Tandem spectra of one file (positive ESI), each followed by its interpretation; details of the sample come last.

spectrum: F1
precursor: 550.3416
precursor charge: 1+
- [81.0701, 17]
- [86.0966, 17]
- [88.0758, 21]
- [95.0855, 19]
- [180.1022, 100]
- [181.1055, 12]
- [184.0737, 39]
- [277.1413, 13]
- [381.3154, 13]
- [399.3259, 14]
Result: By mass alone: 95.0855 C7H11+, 88.0758 C4H10NO+, 86.0966 C5H12N+, 81.0701 C6H9+. Retention 4.0 min.

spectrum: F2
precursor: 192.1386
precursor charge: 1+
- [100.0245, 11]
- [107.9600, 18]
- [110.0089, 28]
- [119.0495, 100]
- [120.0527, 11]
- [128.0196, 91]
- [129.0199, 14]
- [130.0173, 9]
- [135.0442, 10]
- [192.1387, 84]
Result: The ion is C12H18NO+. Some main peaks are unassigned, so the spectrum may be mixed. Retention 4.0 min.

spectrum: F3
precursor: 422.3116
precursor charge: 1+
- [67.0546, 45] C5H7+
- [81.0701, 69] C6H9+
- [109.1014, 46] C8H13+
- [123.1171, 50] C9H15+
- [125.0964, 40] C8H13O+
- [155.1069, 67] C9H15O2+
- [173.1176, 100] C9H17O3+
- [189.1126, 44] C9H17O4+
- [195.1385, 39] C12H19O2+
- [277.2164, 78] C18H29O2+ (C3H15NO5 lost)
Result: Probably MG 18:1;O3, C21H40O7, as [M+NH4]+. Retention 3.8 min.

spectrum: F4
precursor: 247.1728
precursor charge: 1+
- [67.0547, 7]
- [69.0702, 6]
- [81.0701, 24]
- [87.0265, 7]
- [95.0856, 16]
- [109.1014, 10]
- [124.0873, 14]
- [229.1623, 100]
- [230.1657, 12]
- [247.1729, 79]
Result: Neutral losses: H2O to 229.1623. Candidate ion formulas, none certain: C13H27O2S+ (score 0.92, explains 88%). The first would be C13H26O2S as [M+H]+. If C13H27O2S+: assigned ions: 229.1623 C13H25OS+, 109.1014 C8H13+, 95.0856 C7H11+, 87.0265 C4H7S+, 81.0701 C6H9+, 69.0702 C5H9+, 67.0547 C5H7+. Retention 3.9 min.

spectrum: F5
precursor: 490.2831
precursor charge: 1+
- [81.0701, 42] C6H9+
- [93.0700, 36] C7H9+
- [95.0857, 34] C7H11+
- [107.0855, 27] C8H11+
- [109.1014, 42] C8H13+
- [133.1015, 34] C10H13+
- [135.1172, 37] C10H15+
- [165.0913, 77] C10H13O2+
- [357.2794, 100]
- [358.2823, 32]
Result: Ion formula probably C24H44NO7S+. Retention 4.2 min.

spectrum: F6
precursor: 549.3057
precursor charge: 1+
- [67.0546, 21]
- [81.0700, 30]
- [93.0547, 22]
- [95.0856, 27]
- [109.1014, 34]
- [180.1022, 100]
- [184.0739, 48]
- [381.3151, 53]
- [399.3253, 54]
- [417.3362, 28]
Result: By mass alone: 109.1014 C8H13+, 95.0856 C7H11+, 93.0547 C3H9O3+, 81.0700 C6H9+, 67.0546 C5H7+. Retention 4.1 min.

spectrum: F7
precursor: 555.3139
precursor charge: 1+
- [69.0338, 38] C4H5O+
- [81.0701, 27] C6H9+
- [95.0856, 18] C7H11+
- [109.1014, 19] C8H13+
- [118.0863, 21]
- [162.1127, 27]
- [195.0634, 30] C8H12NaO4+
- [277.0896, 100] C9H18NaO8+
- [281.0999, 40] C12H18NaO6+
- [555.3149, 57] precursor
Result: Likely formula C27H48O10 ([M+Na]+, ion C27H48NaO10+). This scan alone may not settle the call. Retention 4.2 min.

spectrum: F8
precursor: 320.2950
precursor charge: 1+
- [58.0656, 14] C3H8N+
- [91.0543, 47] C7H7+
- [95.0856, 5] C7H11+
- [194.1183, 5]
- [196.0974, 16]
- [196.1339, 9]
- [228.2325, 23] C14H30NO+ (C7H8 lost)
- [243.1130, 16]
- [289.1186, 6]
- [320.2951, 100] precursor
Result: Likely formula C21H38NO ([M]+, ion C21H38NO+). Likely class: Benzene and substituted derivatives. Retention 3.8 min.
Chance of each structure for C21H38NO [M]+: benzyl-(12-hydroxydodecyl)-dimethylazanium, C[N+](C)(CCCCCCCCCCCCO)Cc1ccccc1 (0.49) | benzyl-(2-hydroxydodecyl)-dimethylazanium, CCCCCCCCCCC(O)C[N+](C)(C)Cc1ccccc1 (0.19) | benzyl-(11-hydroxydodecyl)-dimethylazanium, CC(O)CCCCCCCCCC[N+](C)(C)Cc1ccccc1 (0.05) | other (0.27)

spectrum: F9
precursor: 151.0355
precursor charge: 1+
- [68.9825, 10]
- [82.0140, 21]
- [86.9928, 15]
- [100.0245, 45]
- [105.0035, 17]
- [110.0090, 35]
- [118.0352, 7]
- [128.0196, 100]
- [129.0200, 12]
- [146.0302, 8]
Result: Reads as magnesium adduct ion (MgC5H7N2O2+). Retention 3.9 min.

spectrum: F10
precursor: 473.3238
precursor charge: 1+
- [81.0701, 14] C6H9+
- [95.0856, 15] C7H11+
- [107.0857, 13] C8H11+
- [109.1015, 12] C8H13+
- [121.1015, 12] C9H13+
- [133.1017, 11] C10H13+
- [165.0912, 13] C10H13O2+
- [168.1022, 17]
- [180.1022, 12]
- [473.3239, 100] precursor
Result: Likely formula C27H46O5 ([M+Na]+, ion C27H46NaO5+). Likely class: Steroids and steroid derivatives. Another ion of the same compound would help confirm this. Retention 4.1 min.

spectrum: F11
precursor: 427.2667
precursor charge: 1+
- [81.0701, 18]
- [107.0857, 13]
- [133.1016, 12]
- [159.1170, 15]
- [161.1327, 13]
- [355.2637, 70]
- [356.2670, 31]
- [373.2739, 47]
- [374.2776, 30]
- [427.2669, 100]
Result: The ion is C21H40NaO7+. Another ion of the same compound would help confirm this. Retention 3.8 min.

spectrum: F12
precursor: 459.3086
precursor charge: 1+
- [81.0701, 70] C6H9+
- [95.0493, 100] C6H7O+
- [95.0856, 50] C7H11+
- [105.0701, 39] C8H9+
- [107.0857, 46] C8H11+
- [119.0858, 43] C9H11+
- [124.1125, 89]
- [133.1014, 41] C10H13+
- [185.0966, 62] C13H13O+
- [459.3076, 76] precursor
Result: Likely formula C26H44O5 ([M+Na]+, ion C26H44NaO5+). Likely class: Steroids and steroid derivatives. Another ion of the same compound would help confirm this. Retention 4.0 min.

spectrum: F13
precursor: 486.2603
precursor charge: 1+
- [55.0548, 28] C4H7+
- [83.0857, 35] C6H11+
- [95.0856, 31] C7H11+
- [109.1014, 29] C8H13+
- [126.0917, 27] C7H12NO+
- [180.1023, 85] C10H14NO2+
- [182.0818, 35] C9H12NO3+
- [346.1521, 33] C18H22N2O5+•
- [361.1763, 88] C19H25N2O5+ (C7H11NO lost)
- [486.2597, 100] precursor
Result: Ion formula probably C26H36N3O6+. Retention 3.9 min.

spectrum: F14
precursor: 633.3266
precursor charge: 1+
- [89.0598, 4]
- [120.0810, 4] C8H10N+
- [148.0742, 5] C7H11NNaO+
- [162.1125, 6] C7H16NO3+
- [166.0866, 5] C9H12NO2+
- [180.1022, 9] C10H14NO2+
- [202.0846, 12] C10H13NNaO2+
- [297.1572, 12]
- [315.1681, 100] C16H24N2NaO3+
- [316.1719, 14]
Result: Likely formula C33H46N4O7 ([M+Na]+, ion C33H46N4NaO7+). Likely class: Tetrapyrroles and derivatives. Another ion of the same compound would help confirm this. Retention 4.0 min.

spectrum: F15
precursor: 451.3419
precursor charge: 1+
- [81.0701, 59] C6H9+
- [95.0856, 52] C7H11+
- [109.1014, 73] C8H13+
- [145.1015, 39] C11H13+
- [180.1022, 100]
- [251.1795, 53]
- [379.2999, 74] C27H39O+ (H8O4 lost)
- [397.3101, 60] C27H41O2+ (3 H2O lost)
- [415.3212, 45] C27H43O3+ (2 H2O lost)
- [433.3315, 49] C27H45O4+ (H2O lost)
Result: Likely formula C27H46O5 ([M+H]+, ion C27H47O5+). Likely class: Steroids and steroid derivatives. Retention 4.0 min.

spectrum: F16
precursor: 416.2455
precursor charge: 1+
- [81.0701, 12] C6H9+
- [95.0856, 16] C7H11+
- [109.1013, 11] C8H13+
- [132.0117, 15] C4H6NO2S+
- [170.0999, 20] C9H16NS+
- [216.1055, 100] C10H18NO2S+
- [230.1210, 34] C11H20NO2S+ (C10H18O3 lost)
- [242.1212, 38] C12H20NO2S+ (C9H18O3 lost)
- [288.1267, 42] C13H22NO4S+ (C8H16O lost)
- [416.2462, 11] precursor
Result: Ion formula probably C21H38NO5S+. This scan alone may not settle the call. Retention 4.0 min.

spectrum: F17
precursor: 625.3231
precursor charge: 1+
- [55.0548, 22] C4H7+
- [83.0857, 29] C6H11+
- [124.0761, 22] C7H10NO+
- [126.0918, 34] C7H12NO+
- [180.1023, 100] C10H14NO2+
- [301.1552, 33] C17H21N2O3+
- [329.1742, 31]
- [333.1816, 23] C18H25N2O4+
- [377.1717, 49] C19H25N2O6+
- [500.2393, 40] C26H34N3O7+ (C7H11NO lost)
Result: Ion formula probably C33H45N4O8+. Another ion of the same compound would help confirm this. Retention 3.9 min.

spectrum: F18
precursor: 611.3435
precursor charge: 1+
- [108.0809, 16] C7H10N+
- [126.0916, 6] C7H12NO+
- [150.0916, 35] C9H12NO+
- [166.0865, 7] C9H12NO2+
- [168.1021, 100] C9H14NO2+
- [169.1055, 11]
- [180.1022, 23] C10H14NO2+
- [275.1756, 17] C16H23N2O2+
- [293.1861, 47] C16H25N2O3+
- [294.1896, 9]
Result: Ion formula probably C33H47N4O7+. Likely class: Tetrapyrroles and derivatives. Retention 3.9 min.

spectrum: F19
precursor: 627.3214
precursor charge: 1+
- [89.0597, 19]
- [126.0916, 36] C7H12NO+
- [150.0916, 100] C9H12NO+
- [166.0686, 19] C9H12NS+
- [168.0482, 15] C8H10NOS+
- [168.1021, 29] C9H14NO2+
- [180.1022, 56] C10H14NO2+
- [275.1759, 64] C16H23N2O2+
- [293.1855, 29] C16H25N2O3+
- [326.1734, 15]
Result: Likely formula C33H46N4O6S ([M+H]+, ion C33H47N4O6S+). Retention 4.1 min.

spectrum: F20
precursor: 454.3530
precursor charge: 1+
- [95.0856, 44] C7H11+
- [145.1016, 38] C11H13+
- [239.1797, 36] C18H23+
- [251.1796, 65]
- [283.2058, 40]
- [347.2736, 42]
- [365.2842, 100] C26H37O+ (H11NO4 lost)
- [366.2876, 33]
- [383.2949, 70] C26H39O2+ (H9NO3 lost)
- [401.3053, 48] C26H41O3+ (2 H2O + NH3 lost)
Result: Likely formula C26H44O5 ([M+NH4]+, ion C26H48NO5+). Likely class: Steroids and steroid derivatives. Retention 3.9 min.

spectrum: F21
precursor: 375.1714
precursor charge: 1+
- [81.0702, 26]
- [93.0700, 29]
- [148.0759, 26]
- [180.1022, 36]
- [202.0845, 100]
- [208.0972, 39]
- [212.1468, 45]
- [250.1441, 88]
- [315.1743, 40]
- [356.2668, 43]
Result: By mass alone: 93.0700 C7H9+, 81.0702 C6H9+. Retention 3.8 min.

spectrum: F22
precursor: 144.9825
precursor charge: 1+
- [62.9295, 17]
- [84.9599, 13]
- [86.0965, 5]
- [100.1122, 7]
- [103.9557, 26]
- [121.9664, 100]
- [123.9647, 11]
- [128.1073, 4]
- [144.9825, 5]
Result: Likely inorganic or metal-containing ion. Retention 4.0 min.

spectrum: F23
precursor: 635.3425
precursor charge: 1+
- [121.0288, 61] C7H5O2+
- [148.0735, 15] C7H11NNaO+
- [180.1023, 18] C10H14NO2+
- [202.0844, 67] C10H13NNaO2+
- [206.0790, 19] C9H13NNaO3+
- [291.1022, 17] C19H15O3+
- [315.1680, 16]
- [323.1284, 30]
- [331.1631, 100] C16H24N2NaO4+
- [332.1673, 15]
Result: Likely formula C33H48N4O7 ([M+Na]+, ion C33H48N4NaO7+). Retention 3.9 min.

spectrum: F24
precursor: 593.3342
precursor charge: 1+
- [126.0914, 8] C7H12NO+
- [165.0188, 8] C8H5O4+
- [180.1023, 100] C10H14NO2+
- [181.1054, 8]
- [301.0711, 13] C16H13O6+
- [301.1550, 36] C17H21N2O3+
- [303.1706, 17] C17H23N2O3+
- [343.1650, 12] C19H23N2O4+
- [344.1730, 30] C19H24N2O4+•
- [345.1809, 23] C19H25N2O4+
Result: Tentatively Urobilinogen, CCC1=C(C)C(Cc2[nH]c(Cc3[nH]c(CC4NC(=O)C(C)=C4CC)c(C)c3CCC(=O)O)c(CCC(=O)O)c2C)NC1=O (C33H44N4O6, [M+H]+). Likely class: Tetrapyrroles and derivatives. Retention 3.9 min.
Chance of each structure for C33H44N4O6 [M+H]+: Urobilinogen, CCC1=C(C)C(Cc2[nH]c(Cc3[nH]c(CC4NC(=O)C(C)=C4CC)c(C)c3CCC(=O)O)c(CCC(=O)O)c2C)NC1=O (0.53) | other (0.47)

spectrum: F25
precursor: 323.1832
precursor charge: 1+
- [62.0605, 8]
- [81.0701, 4] C6H9+
- [93.0700, 3] C7H9+
- [95.0857, 3] C7H11+
- [107.0858, 3] C8H11+
- [135.1170, 2] C10H15+ (C6H13NaO5 lost)
- [161.1328, 2] C12H17+ (C4H11NaO5 lost)
- [304.2271, 7]
- [305.2306, 4]
- [323.1830, 100] precursor
Result: Likely formula C16H28O5 ([M+Na]+, ion C16H28NaO5+). Another ion of the same compound would help confirm this. Retention 4.1 min.

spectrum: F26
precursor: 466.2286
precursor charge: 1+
- [69.0338, 100] C4H5O+
- [70.0372, 4]
- [87.0442, 20] C4H7O2+
- [105.0548, 4] C4H9O3+
- [155.0705, 26] C8H11O3+
- [173.0812, 9] C8H13O4+
- [191.0918, 4] C8H15O5+
- [259.1180, 8] C12H19O6+
- [277.1285, 3]
- [408.1918, 5]
Result: Tentatively CC(O)CC(=O)OC(C)CC(=O)OC(C)CC(=O)OC(C)CC(=O)OC(C)CC(=O)O (C20H32O11, [M+NH4]+). Likely class: Carboxylic acids and derivatives. Retention 3.9 min.
Chance of each structure for C20H32O11 [M+NH4]+: CC(O)CC(=O)OC(C)CC(=O)OC(C)CC(=O)OC(C)CC(=O)OC(C)CC(=O)O (0.67) | other (0.33)

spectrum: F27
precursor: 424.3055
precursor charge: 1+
- [81.0701, 9] C6H9+
- [105.0701, 12] C8H9+
- [108.0809, 12]
- [133.0652, 100] C9H9O+
- [150.0918, 9] C9H12NO+
- [168.1022, 77] C9H14NO2+
- [180.1023, 16] C10H14NO2+
- [293.1863, 32]
- [353.2476, 13] C24H33O2+ (H9NO3 lost)
- [371.2583, 15] C24H35O3+ (2 H2O + NH3 lost)
Result: Ion formula probably C24H42NO5+. Retention 4.1 min.

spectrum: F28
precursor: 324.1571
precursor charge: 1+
- [81.0701, 5] C6H9+
- [86.0965, 7] C5H12N+
- [93.0699, 5] C7H9+
- [95.0855, 5] C7H11+
- [105.0701, 5] C8H9+
- [107.0857, 5] C8H11+
- [145.1013, 7] C11H13+ (C7H10NNaO3 lost)
- [289.1803, 10]
- [307.1899, 7]
- [324.1572, 100] precursor
Result: Likely formula C18H23NO3 ([M+Na]+, ion C18H23NNaO3+). Another ion of the same compound would help confirm this. Retention 4.0 min.

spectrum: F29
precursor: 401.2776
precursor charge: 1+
- [81.0701, 7] C6H9+
- [93.0701, 5] C7H9+
- [95.0857, 10] C7H11+
- [107.0858, 5] C8H11+
- [119.0859, 5] C9H11+
- [126.0919, 6] C7H12NO+
- [131.0860, 6] C10H11+
- [133.1016, 6] C10H13+
- [149.0964, 7] C10H13O+
- [401.2776, 100] precursor
Result: Likely formula C22H38N2O3 ([M+Na]+, ion C22H38N2NaO3+). Another ion of the same compound would help confirm this. Retention 3.9 min.

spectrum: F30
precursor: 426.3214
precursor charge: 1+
- [81.0701, 36] C6H9+
- [95.0856, 29] C7H11+
- [107.0858, 26] C8H11+
- [227.1796, 32] C17H23+ (C7H21NO5 lost)
- [353.2477, 31]
- [354.2513, 49]
- [355.2638, 96] C24H35O2+ (H9NO3 lost)
- [372.2617, 49]
- [373.2745, 100] C24H37O3+ (2 H2O + NH3 lost)
- [374.2776, 26]
Result: [M+NH4]+ of C24H40O5; probably cholic acid, CC(CCC(=O)O)C1CCC2C3C(O)CC4CC(O)CCC4(C)C3CC(O)C12C or a near isomer. Likely class: Steroids and steroid derivatives. Retention 3.8 min.
Chance of each structure for C24H40O5 [M+NH4]+: cholic acid, CC(CCC(=O)O)C1CCC2C3C(O)CC4CC(O)CCC4(C)C3CC(O)C12C (0.24) | Muricholic acid, CC(CCC(=O)O)C1CCC2C3C(O)C(O)C4CC(O)CCC4(C)C3CCC12C (0.10) | CC(CCC(=O)O)C1CCC2C3C(O)CC4CC(O)CCC4(C)C3C(O)CC12C (0.06) | CC(CCC(=O)O)C1CC(O)C2C3CCC4CC(O)CCC4(C)C3C(O)CC12C (0.05) | CC(CCC(=O)O)C1C(O)CC2C3C(O)CC4CCCCC4(C)C3CC(O)C21C (0.05) | other (0.50)

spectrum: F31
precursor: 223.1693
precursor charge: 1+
- [81.0701, 60] C6H9+ (C8H14O2 lost)
- [93.0699, 30] C7H9+ (C7H14O2 lost)
- [95.0856, 59] C7H11+ (C7H12O2 lost)
- [109.1013, 31] C8H13+ (C6H10O2 lost)
- [113.9639, 76]
- [141.9589, 100]
- [147.1171, 41] C11H15+ (C3H8O2 lost)
- [159.9693, 34]
- [187.1485, 30] C14H19+ (2 H2O lost)
- [223.1697, 32] precursor
Result: The ion is C14H23O2+. Retention 4.1 min.

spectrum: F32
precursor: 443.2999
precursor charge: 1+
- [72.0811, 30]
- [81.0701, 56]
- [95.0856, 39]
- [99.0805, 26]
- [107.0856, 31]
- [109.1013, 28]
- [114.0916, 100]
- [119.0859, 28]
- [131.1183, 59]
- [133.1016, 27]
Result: By mass alone: 133.1016 C10H13+, 131.1183 C6H15N2O+, 119.0859 C9H11+, 114.0916 C6H12NO+, 109.1013 C8H13+, 107.0856 C8H11+, 99.0805 C6H11O+, 95.0856 C7H11+, 81.0701 C6H9+, 72.0811 C4H10N+. Retention 4.1 min.

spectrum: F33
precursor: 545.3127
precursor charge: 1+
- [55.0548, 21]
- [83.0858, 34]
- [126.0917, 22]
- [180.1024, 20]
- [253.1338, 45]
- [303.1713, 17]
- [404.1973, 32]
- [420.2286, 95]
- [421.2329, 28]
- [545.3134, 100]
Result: By mass alone: 126.0917 C7H12NO+, 83.0858 C6H11+, 55.0548 C4H7+. Candidate ion formulas, none certain: C32H41N4O4+ (score 0.10, explains 87%). Retention 3.9 min.

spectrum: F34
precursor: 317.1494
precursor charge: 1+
- [99.0805, 14] C6H11O+
- [134.0968, 13] C9H12N+ (C8H9NO4 lost)
- [194.1182, 100] C11H16NO2+ (C6H5NO2 lost)
- [229.1338, 29] C14H17N2O+ (C3H4O3 lost)
- [247.1694, 16]
- [265.1801, 26]
- [271.1447, 13] C16H19N2O2+ (CH2O2 lost)
- [289.1549, 22] C16H21N2O3+ (CO lost)
- [299.1395, 18] C17H19N2O3+ (H2O lost)
- [317.1494, 16] precursor
Result: The ion is C17H21N2O4+. This scan alone may not settle the call. Retention 3.8 min.

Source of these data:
Species: Homo sapiens
Mass spectrometer: Q Exactive
Preparation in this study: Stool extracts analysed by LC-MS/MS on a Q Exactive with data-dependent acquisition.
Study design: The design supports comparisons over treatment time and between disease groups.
This injection: material: feces; clinical group: inflammatory bowel disease; time: week 3
Title: Untargeted Metabolomics Samples UCSD
